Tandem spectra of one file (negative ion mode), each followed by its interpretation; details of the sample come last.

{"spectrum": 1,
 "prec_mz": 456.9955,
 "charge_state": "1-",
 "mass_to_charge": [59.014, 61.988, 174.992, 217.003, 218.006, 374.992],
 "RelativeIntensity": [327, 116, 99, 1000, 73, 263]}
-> Likely metal adduct ion. Retention time: 679 s. Collision energy 30.

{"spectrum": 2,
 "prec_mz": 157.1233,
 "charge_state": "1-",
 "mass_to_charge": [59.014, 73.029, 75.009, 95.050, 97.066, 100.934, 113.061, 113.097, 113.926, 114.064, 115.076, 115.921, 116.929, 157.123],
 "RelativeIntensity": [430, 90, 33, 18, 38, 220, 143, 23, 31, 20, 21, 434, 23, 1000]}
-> Likely formula C9H18O2 ([M-H]-, ion C9H17O2-). Retention time: 679 s. Collision energy 30.
Peak formulas, by exact mass: 59.014 = C2H3O2-; 73.029 = C3H5O2-; 95.050 = C6H7O-; 97.066 = C6H9O-; 113.061 = C6H9O2-; 113.097 = C7H13O-; 115.076 = C6H11O2-; 157.123 = C9H17O2- (precursor)

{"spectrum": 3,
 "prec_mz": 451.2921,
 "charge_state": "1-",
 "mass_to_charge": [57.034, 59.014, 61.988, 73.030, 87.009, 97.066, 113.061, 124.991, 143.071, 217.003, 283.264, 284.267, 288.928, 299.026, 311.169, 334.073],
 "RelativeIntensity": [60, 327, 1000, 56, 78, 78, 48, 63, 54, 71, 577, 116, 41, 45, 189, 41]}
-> By mass alone: 143.071 C7H11O3-, 97.066 C6H9O-, 87.009 C3H3O3-, 73.030 C3H5O2-, 59.014 C2H3O2-, 57.034 C3H5O-. Formula candidates: C23H39N4O5- (score 0.24, explains 62%). Retention time: 679 s. Collision energy 30.

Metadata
Species: Homo sapiens
Mass spectrometer: Thermo Q Exactive Orbitrap
Study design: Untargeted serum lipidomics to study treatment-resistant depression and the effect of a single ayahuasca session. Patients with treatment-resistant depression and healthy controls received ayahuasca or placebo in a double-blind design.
Clinical group: treatment-resistant depression
Material: blood serum
Treatment: placebo
This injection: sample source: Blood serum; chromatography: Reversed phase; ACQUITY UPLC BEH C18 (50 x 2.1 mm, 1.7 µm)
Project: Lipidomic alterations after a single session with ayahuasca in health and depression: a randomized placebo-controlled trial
